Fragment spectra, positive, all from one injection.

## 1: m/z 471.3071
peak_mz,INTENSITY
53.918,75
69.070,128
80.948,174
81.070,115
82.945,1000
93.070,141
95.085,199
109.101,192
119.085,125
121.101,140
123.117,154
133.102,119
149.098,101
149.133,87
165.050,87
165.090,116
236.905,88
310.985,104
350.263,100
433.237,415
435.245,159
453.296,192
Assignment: Tentative composition C27H44NaO5+. This scan alone may not settle the call. Retention 5.5 min.

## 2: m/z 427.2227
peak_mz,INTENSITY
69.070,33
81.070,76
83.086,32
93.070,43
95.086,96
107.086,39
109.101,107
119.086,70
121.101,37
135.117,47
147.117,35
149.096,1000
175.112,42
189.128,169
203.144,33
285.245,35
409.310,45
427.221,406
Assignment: Fragments with one fitting formula: 149.096 C10H13O+, 119.086 C9H11+, 109.101 C8H13+, 95.086 C7H11+, 81.070 C6H9+. Retention 5.5 min.

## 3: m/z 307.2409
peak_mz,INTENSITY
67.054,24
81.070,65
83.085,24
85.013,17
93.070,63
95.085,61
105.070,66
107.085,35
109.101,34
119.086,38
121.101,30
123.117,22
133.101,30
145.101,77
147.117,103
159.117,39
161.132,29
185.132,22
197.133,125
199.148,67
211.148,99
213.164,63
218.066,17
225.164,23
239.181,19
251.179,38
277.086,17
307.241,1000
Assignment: Tentative composition C23H31+. May be an in-source fragment. Estimated probability 0.79. Retention 5.5 min.

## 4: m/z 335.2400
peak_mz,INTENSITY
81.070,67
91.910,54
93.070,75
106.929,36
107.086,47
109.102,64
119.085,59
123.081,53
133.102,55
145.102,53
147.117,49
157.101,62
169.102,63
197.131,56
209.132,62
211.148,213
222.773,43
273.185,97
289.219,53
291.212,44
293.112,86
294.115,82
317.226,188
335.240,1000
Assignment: Fragments with one fitting formula: 147.117 C11H15+, 145.102 C11H13+, 133.102 C10H13+, 123.081 C8H11O+, 119.085 C9H11+, 109.102 C8H13+, 93.070 C7H9+, 81.070 C6H9+. Retention 5.5 min.

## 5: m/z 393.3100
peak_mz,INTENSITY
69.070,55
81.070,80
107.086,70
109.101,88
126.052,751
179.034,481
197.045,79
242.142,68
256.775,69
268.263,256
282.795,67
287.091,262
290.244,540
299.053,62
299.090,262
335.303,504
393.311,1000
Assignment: Assigned ions: 335.303 C19H40N2NaO+, 290.244 C17H33NNaO+, 126.052 C4H9NNaO2+. Tentatively Myristamidopropyl betaine, CCCCCCCCCCCCCC(=O)NCCC[N+](C)(C)CC(=O)[O-] or a related isomer (C21H42N2O3, [M+Na]+). Likely class: Carboxylic acids and derivatives. Estimated probability 0.69. Retention 5.5 min.
Chance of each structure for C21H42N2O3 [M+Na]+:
  Myristamidopropyl betaine, CCCCCCCCCCCCCC(=O)NCCC[N+](C)(C)CC(=O)[O-] 0.69
  other 0.31

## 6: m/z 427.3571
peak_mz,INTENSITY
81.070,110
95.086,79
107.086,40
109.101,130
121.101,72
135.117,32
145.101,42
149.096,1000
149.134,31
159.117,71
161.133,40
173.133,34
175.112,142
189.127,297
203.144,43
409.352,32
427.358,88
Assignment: C29H47O2+; most likely C29H46O2 as [M+H]+. No structure assigned. Likely class: Prenol lipids. Estimated probability 0.83. Retention 5.5 min.
Chance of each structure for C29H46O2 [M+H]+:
  CC(C)=CCCC(C)=CCCC(C)CCCC1(C)CCc2c(C)c(O)c(C)c(C)c2O1 0.14
  CC(=CCCC1(C)CCc2c(C)cc(C)c(C)c2O1)CCC=C(C)CCCC(C)CO (in silico) 0.09
  other 0.77

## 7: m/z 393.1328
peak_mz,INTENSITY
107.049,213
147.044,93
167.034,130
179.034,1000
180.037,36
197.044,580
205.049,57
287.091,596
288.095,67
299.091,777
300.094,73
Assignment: Fragments: 299.091 C17H15O5+, 287.091 C16H15O5+, 197.044 C9H9O5+, 179.034 C9H7O4+. Tentatively methylphelligrin A, COc1cc2c(c(O)c1Cc1ccccc1O)C(=O)CC(c1ccc(O)cc1)O2 or a related isomer (C23H20O6, [M+H]+). Likely class: Diarylheptanoids. Estimated probability 0.52. Retention 5.6 min.
Chance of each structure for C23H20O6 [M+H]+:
  COc1cc(O)c(Cc2ccccc2O)c(O)c1C(=O)C=Cc1ccc(O)cc1 0.17
  methylphelligrin A, COc1cc2c(c(O)c1Cc1ccccc1O)C(=O)CC(c1ccc(O)cc1)O2 0.14
  Methylphelligrin B, COc1cc(O)c2c(c1Cc1ccccc1O)OC(c1ccc(O)cc1)CC2=O 0.11
  COc1cc(O)c(Cc2ccccc2O)c2c1C(=O)CC(c1ccc(O)cc1)O2 (in silico) 0.10
  other 0.48

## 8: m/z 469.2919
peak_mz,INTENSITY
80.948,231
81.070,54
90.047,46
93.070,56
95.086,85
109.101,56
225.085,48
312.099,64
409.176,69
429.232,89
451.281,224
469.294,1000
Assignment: Tentative composition C27H42NaO5+. This ion alone may not settle the call. Estimated probability 0.55. Retention 5.6 min.

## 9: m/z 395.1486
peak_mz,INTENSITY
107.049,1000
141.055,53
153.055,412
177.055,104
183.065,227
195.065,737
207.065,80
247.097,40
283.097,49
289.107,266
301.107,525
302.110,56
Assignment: [M+H]+ of C23H22O6; best candidate, uncertain: COc1cc(O)c(Cc2ccccc2O)c(O)c1C(=O)CCc1ccc(O)cc1. Estimated probability 0.59. Retention 5.6 min.
Chance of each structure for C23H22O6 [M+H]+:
  COc1cc(O)c(Cc2ccccc2O)c(O)c1C(=O)CCc1ccc(O)cc1 0.59
  other 0.41

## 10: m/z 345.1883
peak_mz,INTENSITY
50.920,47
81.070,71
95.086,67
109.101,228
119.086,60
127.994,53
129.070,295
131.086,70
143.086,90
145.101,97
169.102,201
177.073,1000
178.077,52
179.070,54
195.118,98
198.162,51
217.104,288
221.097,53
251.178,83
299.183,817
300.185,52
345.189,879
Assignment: C21H29O2S+; most likely C21H28O2S as [M+H]+. No structure assigned. Likely class: Prenol lipids. Estimated probability 0.87. Retention 5.6 min.

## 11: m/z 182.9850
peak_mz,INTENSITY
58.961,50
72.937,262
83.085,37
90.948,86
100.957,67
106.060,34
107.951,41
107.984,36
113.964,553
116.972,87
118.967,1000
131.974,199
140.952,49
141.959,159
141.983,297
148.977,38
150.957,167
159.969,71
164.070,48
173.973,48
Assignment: Likely inorganic or metal-containing ion. Estimated probability 0.80. Retention 5.6 min.

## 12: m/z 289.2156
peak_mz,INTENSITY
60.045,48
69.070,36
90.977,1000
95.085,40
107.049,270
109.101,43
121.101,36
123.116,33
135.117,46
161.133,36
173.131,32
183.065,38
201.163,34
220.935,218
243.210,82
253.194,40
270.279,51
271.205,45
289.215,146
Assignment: Tentative composition C19H29O2+. This scan alone may not settle the call. Some main peaks are unassigned, so the spectrum may be mixed. Retention 5.6 min.

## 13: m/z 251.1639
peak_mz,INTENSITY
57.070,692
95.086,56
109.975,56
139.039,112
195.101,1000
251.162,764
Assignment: Candidate ion formulas, none certain: C15H23O3+ (91% of fragment height). Top candidate: [M+H]+ of C15H22O3. Under C15H23O3+: fragments: 195.101 C11H15O3+, 139.039 C7H7O3+, 57.070 C4H9+. Precursor loses C4H8 to 195.101. Retention 5.6 min.

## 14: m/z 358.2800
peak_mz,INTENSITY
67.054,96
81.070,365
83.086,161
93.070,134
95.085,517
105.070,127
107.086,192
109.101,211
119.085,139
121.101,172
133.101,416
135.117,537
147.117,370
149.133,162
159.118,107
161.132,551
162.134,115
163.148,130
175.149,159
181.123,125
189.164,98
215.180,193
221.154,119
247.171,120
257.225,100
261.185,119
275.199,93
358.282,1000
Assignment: Fragments with one fitting formula: 147.117 C11H15+, 135.117 C10H15+, 133.101 C10H13+, 121.101 C9H13+, 109.101 C8H13+, 107.086 C8H11+, 95.085 C7H11+, 81.070 C6H9+. Retention 5.7 min.

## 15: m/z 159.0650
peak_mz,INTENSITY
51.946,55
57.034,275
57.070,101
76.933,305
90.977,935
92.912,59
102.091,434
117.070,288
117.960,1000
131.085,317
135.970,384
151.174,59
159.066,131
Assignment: Likely inorganic or metal-containing ion. This scan alone may not settle the call. Estimated probability 0.78. Retention 5.7 min.

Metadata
Sample origin: Rattus norvegicus
Instrument: Q Exactive
Preparation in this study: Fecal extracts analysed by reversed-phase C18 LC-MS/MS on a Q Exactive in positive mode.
Setting: chronic disruption of rhythms
Treatment: control diet
Material: feces
Study: ONR Primary - Rat - fecal
Keywords: ONR, Stool, metabolomics, sleep, GNPS
